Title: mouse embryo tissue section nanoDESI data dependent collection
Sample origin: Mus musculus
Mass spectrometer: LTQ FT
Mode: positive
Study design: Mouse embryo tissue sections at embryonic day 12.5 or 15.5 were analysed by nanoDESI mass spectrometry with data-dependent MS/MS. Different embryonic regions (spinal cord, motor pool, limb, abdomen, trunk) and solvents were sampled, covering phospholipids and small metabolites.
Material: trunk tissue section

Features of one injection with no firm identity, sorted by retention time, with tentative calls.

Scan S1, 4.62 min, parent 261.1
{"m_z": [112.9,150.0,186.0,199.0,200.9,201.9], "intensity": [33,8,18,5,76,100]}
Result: Likely inorganic or metal-containing ion. Estimated probability 0.65.

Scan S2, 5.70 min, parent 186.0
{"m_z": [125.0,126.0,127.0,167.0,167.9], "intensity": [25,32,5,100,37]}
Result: Likely inorganic or metal-containing ion. Estimated probability 0.65.

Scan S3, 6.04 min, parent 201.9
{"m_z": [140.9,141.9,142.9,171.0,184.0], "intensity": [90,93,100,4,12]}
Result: Likely inorganic or metal-containing ion. Estimated probability 0.65.
